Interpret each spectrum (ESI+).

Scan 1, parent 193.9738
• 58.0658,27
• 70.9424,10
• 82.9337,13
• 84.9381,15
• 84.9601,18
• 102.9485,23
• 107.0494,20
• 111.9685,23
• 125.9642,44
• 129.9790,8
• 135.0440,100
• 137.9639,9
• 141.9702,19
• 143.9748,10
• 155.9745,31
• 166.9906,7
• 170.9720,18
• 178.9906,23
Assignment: Likely inorganic or metal-containing ion. Elutes at 737 s.

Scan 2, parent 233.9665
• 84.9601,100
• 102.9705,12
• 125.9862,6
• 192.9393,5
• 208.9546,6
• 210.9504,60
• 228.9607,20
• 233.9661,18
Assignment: Likely inorganic or metal-containing ion. Elutes at 736 s.

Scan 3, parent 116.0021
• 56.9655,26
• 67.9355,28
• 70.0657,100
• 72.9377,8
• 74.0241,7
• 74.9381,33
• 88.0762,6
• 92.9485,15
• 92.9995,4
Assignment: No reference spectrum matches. Formula: undetermined. Elutes at 736 s.

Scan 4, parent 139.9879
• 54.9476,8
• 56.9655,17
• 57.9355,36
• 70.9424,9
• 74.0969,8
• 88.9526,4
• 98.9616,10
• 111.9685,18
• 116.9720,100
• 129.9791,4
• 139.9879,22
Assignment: Likely inorganic or metal-containing ion. Elutes at 738 s.

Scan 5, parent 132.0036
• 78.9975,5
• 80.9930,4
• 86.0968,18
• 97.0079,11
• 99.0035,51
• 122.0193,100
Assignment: Likely magnesium adduct ion: MgC4H5O2Na+. Elutes at 739 s.

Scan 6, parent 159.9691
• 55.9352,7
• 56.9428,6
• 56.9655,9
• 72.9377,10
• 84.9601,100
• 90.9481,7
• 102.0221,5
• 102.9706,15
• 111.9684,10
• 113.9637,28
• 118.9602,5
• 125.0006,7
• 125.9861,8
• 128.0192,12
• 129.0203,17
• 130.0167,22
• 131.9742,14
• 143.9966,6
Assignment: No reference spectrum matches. Formula: undetermined. Losses from the precursor: CO to 131.9742, CH2O2 to 113.9637. Elutes at 737 s.

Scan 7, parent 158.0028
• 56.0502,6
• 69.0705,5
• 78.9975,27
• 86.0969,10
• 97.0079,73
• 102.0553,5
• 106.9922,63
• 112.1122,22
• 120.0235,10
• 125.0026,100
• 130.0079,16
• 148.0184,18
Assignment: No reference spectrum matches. Formula: undetermined. Losses from the precursor: CO to 130.0079. Elutes at 739 s.

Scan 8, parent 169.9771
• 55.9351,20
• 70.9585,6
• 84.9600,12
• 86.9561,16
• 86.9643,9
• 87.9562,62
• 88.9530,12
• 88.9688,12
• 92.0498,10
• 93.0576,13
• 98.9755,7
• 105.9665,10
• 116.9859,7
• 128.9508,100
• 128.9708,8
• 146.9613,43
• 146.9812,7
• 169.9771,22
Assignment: Likely inorganic or metal-containing ion. Elutes at 737 s.

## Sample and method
MS platform: Q Exactive Plus
Method: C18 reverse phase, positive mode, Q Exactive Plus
Material: backyard soil
Extract: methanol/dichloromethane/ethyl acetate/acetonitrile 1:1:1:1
State: CA
Setting: city: Ladera Ranch
Title: Universtiy of Oklahoma USA soils 2019
